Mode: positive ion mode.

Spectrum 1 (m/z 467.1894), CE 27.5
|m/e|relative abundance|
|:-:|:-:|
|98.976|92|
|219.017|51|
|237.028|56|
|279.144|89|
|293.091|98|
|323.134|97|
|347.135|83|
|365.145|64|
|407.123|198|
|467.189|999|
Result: Unknown.

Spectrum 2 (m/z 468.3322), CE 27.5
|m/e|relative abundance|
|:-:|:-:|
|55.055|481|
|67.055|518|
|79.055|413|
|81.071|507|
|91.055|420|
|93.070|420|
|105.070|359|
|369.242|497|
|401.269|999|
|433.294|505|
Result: Tentative composition C26H46NO6+.
Peak assignments: 401.269 C25H37O4+; 105.070 C8H9+; 93.070 C7H9+; 91.055 C7H7+; 81.071 C6H9+; 79.055 C6H7+; 67.055 C5H7+; 55.055 C4H7+

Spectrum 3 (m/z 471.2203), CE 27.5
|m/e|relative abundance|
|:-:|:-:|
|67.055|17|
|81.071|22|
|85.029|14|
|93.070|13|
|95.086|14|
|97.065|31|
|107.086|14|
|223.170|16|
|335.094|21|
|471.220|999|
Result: Tentative composition C21H36NaO10+.
Peak assignments: 471.220 C21H36NaO10+ precursor; 223.170 C14H23O2+; 107.086 C8H11+; 97.065 C6H9O+; 95.086 C7H11+; 93.070 C7H9+; 85.029 C4H5O2+; 81.071 C6H9+; 67.055 C5H7+

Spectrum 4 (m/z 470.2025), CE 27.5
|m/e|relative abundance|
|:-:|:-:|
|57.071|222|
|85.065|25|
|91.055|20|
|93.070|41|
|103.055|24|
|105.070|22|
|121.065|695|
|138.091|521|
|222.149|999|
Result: Tentative composition C22H32NO10+.
Peak assignments: 222.149 C13H20NO2+; 138.091 C8H12NO+; 121.065 C8H9O+; 93.070 C7H9+; 57.071 C4H9+

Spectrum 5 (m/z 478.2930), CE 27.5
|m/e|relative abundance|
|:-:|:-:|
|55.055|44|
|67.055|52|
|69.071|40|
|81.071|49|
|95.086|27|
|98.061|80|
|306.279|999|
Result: [M+H]+ of C23H44NO7P; probably GP-NAE 18:2, CCCCCC=CCC=CCCCCCCCC(=O)NCCOP(=O)(O)OCC(O)CO or a near isomer. Likely class: Glycerophospholipids.
Peak assignments: 306.279 C20H36NO+; 98.061 C5H8NO+; 81.071 C6H9+; 69.071 C5H9+; 67.055 C5H7+; 55.055 C4H7+
Ranked candidates for C23H44NO7P [M+H]+: GP-NAE 18:2, CCCCCC=CCC=CCCCCCCCC(=O)NCCOP(=O)(O)OCC(O)CO: 0.74; something else: 0.26

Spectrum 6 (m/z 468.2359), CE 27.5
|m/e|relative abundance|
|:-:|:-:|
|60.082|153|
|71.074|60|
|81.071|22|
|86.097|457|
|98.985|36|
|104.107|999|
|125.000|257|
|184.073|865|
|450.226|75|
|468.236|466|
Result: Tentatively the lipid LPC 12:2;O2 (C20H38NO9P, [M+H]+).
Peak assignments: 468.236 C20H39NO9P+ precursor; 450.226 C20H37NO8P+; 184.073 C5H15NO4P+; 125.000 C2H6O4P+; 104.107 C5H14NO+; 86.097 C5H12N+; 60.082 C3H10N+

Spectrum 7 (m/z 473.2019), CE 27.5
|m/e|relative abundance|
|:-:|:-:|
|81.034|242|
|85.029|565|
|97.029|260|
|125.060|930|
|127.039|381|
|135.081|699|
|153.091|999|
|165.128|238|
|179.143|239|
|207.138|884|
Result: Small ions: 165.128 C11H17O+, 135.081 C9H11O+, 127.039 C6H7O3+, 125.060 C7H9O2+, 97.029 C5H5O2+, 85.029 C4H5O2+, 81.034 C5H5O+.

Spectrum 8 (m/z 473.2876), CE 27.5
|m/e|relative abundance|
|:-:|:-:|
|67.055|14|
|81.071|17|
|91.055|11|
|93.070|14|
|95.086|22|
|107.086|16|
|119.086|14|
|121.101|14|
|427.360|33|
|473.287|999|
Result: Small ions: 121.101 C9H13+, 119.086 C9H11+, 107.086 C8H11+, 95.086 C7H11+, 93.070 C7H9+, 91.055 C7H7+, 81.071 C6H9+, 67.055 C5H7+.

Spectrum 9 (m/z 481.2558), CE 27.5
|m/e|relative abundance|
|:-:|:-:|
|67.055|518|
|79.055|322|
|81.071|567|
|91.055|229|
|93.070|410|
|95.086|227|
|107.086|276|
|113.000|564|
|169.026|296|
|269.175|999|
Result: Small ions: 107.086 C8H11+, 95.086 C7H11+, 93.070 C7H9+, 91.055 C7H7+, 81.071 C6H9+, 79.055 C6H7+.

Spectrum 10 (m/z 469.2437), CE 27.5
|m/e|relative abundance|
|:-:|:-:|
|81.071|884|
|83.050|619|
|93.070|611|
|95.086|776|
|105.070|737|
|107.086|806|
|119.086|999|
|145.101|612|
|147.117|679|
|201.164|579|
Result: Likely formula C24H36O9 ([M+H]+, ion C24H37O9+).
Peak assignments: 201.164 C15H21+; 147.117 C11H15+; 145.101 C11H13+; 119.086 C9H11+; 107.086 C8H11+; 105.070 C8H9+; 95.086 C7H11+; 93.070 C7H9+; 83.050 C5H7O+; 81.071 C6H9+

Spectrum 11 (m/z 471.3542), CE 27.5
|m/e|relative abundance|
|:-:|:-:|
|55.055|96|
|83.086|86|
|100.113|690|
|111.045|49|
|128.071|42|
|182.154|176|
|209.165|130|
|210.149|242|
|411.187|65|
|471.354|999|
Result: [M+H]+ of C24H46N4O5; best candidate, uncertain: NCCCCCCNC(=O)CCCCC(=O)NCCCCCCNC(=O)CCCCC(=O)O.
Peak assignments: 471.354 C24H47N4O5+ precursor; 210.149 C12H20NO2+; 209.165 C12H21N2O+; 182.154 C11H20NO+; 128.071 C6H10NO2+; 111.045 C6H7O2+; 100.113 C6H14N+; 83.086 C6H11+; 55.055 C4H7+
Ranked candidates for C24H46N4O5 [M+H]+: NCCCCCCNC(=O)CCCCC(=O)NCCCCCCNC(=O)CCCCC(=O)O: 0.62; something else: 0.38

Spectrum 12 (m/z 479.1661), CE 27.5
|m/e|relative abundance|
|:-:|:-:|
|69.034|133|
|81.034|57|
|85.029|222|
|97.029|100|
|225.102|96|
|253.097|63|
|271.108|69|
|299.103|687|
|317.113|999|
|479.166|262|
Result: Likely formula C22H26N2O10 ([M+H]+, ion C22H27N2O10+).
Peak assignments: 479.166 C22H27N2O10+ precursor; 317.113 C16H17N2O5+; 299.103 C16H15N2O4+; 271.108 C15H15N2O3+; 253.097 C15H13N2O2+; 225.102 C14H13N2O+; 97.029 C5H5O2+; 85.029 C4H5O2+; 81.034 C5H5O+; 69.034 C4H5O+

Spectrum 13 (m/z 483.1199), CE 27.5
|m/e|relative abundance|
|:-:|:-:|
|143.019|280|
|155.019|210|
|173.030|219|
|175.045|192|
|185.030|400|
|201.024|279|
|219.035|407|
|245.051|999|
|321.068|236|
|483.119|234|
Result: Losses from the precursor: C6H10O5 to 321.068.

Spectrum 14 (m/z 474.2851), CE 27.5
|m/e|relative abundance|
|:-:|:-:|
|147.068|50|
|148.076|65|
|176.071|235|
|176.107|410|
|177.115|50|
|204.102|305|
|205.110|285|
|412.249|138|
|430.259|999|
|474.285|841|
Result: Ranked ion formulas (unconfirmed): C27H40NO6+ 0.86. Under C27H40NO6+: fragments: 430.259 C25H36NO5+, 412.249 C25H34NO4+, 204.102 C12H14NO2+, 176.107 C11H14NO+, 176.071 C10H10NO2+, 148.076 C9H10NO+.

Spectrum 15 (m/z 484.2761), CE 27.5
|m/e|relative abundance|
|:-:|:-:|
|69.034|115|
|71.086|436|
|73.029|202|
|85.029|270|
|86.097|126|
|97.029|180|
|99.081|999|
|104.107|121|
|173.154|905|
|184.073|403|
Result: Small ions: 173.154 C10H21O2+, 104.107 C5H14NO+, 99.081 C6H11O+, 97.029 C5H5O2+, 86.097 C5H12N+, 85.029 C4H5O2+.

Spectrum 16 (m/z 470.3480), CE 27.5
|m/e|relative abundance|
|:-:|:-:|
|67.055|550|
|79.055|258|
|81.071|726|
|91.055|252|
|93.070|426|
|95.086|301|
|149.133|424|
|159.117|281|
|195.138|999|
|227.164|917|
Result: Tentative composition C26H48NO6+.
Peak assignments: 227.164 C13H23O3+; 195.138 C12H19O2+; 159.117 C12H15+; 149.133 C11H17+; 95.086 C7H11+; 93.070 C7H9+; 91.055 C7H7+; 81.071 C6H9+; 79.055 C6H7+; 67.055 C5H7+

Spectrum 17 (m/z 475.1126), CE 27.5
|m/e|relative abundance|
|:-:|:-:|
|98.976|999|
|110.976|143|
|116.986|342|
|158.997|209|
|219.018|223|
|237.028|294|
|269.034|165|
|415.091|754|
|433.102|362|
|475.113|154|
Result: Probably not a sample metabolite as such: calcium adduct ion, CaC18H27O12+.

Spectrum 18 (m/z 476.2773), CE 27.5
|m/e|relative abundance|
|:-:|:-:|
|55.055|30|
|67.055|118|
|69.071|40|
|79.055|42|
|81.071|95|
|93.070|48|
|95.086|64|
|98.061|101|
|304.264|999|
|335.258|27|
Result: [M+H]+ of C23H42NO7P; probably GP-NAE 18:3, CCC=CCC=CCC=CCCCCCCCC(=O)NCCOP(=O)(O)OCC(O)CO or a near isomer. Likely class: Glycerophospholipids.
Peak assignments: 304.264 C20H34NO+; 98.061 C5H8NO+; 95.086 C7H11+; 93.070 C7H9+; 81.071 C6H9+; 79.055 C6H7+; 69.071 C5H9+; 67.055 C5H7+
Ranked candidates for C23H42NO7P [M+H]+: GP-NAE 18:3, CCC=CCC=CCC=CCCCCCCCC(=O)NCCOP(=O)(O)OCC(O)CO: 0.71; something else: 0.29

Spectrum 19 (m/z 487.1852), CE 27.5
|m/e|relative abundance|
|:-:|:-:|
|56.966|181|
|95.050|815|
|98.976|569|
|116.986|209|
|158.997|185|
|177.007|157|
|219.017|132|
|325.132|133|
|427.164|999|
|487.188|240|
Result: Losses from the precursor: C6H10O5 to 325.132. Small ions: 95.050 C6H7O+.

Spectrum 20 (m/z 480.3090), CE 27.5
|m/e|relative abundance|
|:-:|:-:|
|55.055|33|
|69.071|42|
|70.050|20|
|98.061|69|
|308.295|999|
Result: Tentatively GP-NAE 18:1, CCCCCCCCC=CCCCCCCCC(=O)NCCOP(=O)(O)OCC(O)CO or a related isomer (C23H46NO7P, [M+H]+).
Peak assignments: 308.295 C20H38NO+; 98.061 C5H8NO+; 69.071 C5H9+
Ranked candidates for C23H46NO7P [M+H]+: GP-NAE 18:1, CCCCCCCCC=CCCCCCCCC(=O)NCCOP(=O)(O)OCC(O)CO: 0.60; CCCCCCCCC=CCCCCCCCC(=O)C(CN)OP(=O)(O)OCC(O)CO: 0.04; something else: 0.36

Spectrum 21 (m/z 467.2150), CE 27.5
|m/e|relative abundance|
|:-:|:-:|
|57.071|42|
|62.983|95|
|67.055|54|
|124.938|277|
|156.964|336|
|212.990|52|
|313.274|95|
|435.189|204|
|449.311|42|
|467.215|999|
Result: Unknown.

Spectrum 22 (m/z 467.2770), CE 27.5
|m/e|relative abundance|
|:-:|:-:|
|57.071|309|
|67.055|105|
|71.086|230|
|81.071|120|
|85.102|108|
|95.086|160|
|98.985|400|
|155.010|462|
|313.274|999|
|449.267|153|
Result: Tentative composition C22H44O8P+. Likely class: Glycerophospholipids.
Peak assignments: 449.267 C22H42O7P+; 313.274 C19H37O3+; 155.010 C3H8O5P+; 98.985 H4O4P+; 95.086 C7H11+; 85.102 C6H13+; 81.071 C6H9+; 71.086 C5H11+; 67.055 C5H7+; 57.071 C4H9+

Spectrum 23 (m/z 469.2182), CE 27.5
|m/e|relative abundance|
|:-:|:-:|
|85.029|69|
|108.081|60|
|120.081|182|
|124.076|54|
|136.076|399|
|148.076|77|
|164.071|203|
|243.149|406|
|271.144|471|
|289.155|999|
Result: Tentative composition C22H33N2O9+.
Peak assignments: 271.144 C16H19N2O2+; 243.149 C15H19N2O+; 164.071 C9H10NO2+; 148.076 C9H10NO+; 136.076 C8H10NO+; 124.076 C7H10NO+; 120.081 C8H10N+; 108.081 C7H10N+; 85.029 C4H5O2+

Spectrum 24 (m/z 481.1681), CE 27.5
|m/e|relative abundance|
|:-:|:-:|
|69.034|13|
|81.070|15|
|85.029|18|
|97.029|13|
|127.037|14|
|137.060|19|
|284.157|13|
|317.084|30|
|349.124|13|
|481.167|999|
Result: Small ions: 97.029 C5H5O2+, 85.029 C4H5O2+, 81.070 C6H9+.

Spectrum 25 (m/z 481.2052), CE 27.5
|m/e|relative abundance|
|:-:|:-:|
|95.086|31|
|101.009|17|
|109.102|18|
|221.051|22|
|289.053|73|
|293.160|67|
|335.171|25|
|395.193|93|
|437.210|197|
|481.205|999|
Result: Small ions: 109.102 C8H13+, 95.086 C7H11+.

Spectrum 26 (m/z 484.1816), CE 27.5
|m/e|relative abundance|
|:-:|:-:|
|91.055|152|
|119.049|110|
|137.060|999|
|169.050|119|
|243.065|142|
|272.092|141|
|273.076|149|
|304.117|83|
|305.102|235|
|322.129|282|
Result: Likely formula C22H29NO11 ([M+H]+, ion C22H30NO11+).
Peak assignments: 322.129 C16H20NO6+; 305.102 C16H17O6+; 272.092 C15H14NO4+; 243.065 C14H11O4+; 169.050 C8H9O4+; 137.060 C8H9O2+; 119.049 C8H7O+; 91.055 C7H7+

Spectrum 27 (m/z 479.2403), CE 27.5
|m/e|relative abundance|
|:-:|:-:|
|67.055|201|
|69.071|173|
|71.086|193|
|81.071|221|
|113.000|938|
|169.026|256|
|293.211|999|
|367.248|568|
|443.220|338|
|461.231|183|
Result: Losses from the precursor: H2O to 461.231, 2 H2O to 443.220. Small ions: 81.071 C6H9+.

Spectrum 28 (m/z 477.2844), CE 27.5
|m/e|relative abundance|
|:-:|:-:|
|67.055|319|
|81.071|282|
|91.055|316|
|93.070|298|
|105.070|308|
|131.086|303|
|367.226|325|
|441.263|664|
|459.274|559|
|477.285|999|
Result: Tentative composition C27H41O7+.
Peak assignments: 477.285 C27H41O7+ precursor; 131.086 C10H11+; 105.070 C8H9+; 93.070 C7H9+; 91.055 C7H7+; 81.071 C6H9+; 67.055 C5H7+

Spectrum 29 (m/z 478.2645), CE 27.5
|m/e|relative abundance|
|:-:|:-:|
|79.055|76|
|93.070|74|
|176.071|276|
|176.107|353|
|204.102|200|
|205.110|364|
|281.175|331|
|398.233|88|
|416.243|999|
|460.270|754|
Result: Tentative composition C22H40NO10+. This spectrum alone may not be enough to confirm it.
Peak assignments: 416.243 C21H36O8+•; 281.175 C16H25O4+; 205.110 C12H15NO2+•; 204.102 C12H14NO2+; 176.107 C11H14NO+; 176.071 C10H10NO2+; 93.070 C7H9+; 79.055 C6H7+

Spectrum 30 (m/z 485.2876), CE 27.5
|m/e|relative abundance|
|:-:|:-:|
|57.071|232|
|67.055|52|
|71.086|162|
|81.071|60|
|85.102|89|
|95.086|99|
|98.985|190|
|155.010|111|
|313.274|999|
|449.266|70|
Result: Tentatively the lipid LPG 16:0 (C22H45O9P, [M+H]+).
Peak assignments: 449.266 C22H42O7P+; 313.274 C19H37O3+; 155.010 C3H8O5P+; 98.985 H4O4P+; 95.086 C7H11+; 85.102 C6H13+; 81.071 C6H9+; 71.086 C5H11+; 67.055 C5H7+; 57.071 C4H9+

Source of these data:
Species named by the depositors: Boehmeria nivea
Acquired on: Q Exactive
Project: Reference metabolome of Boehmeria nivea, several tissues, redundant spectra removed
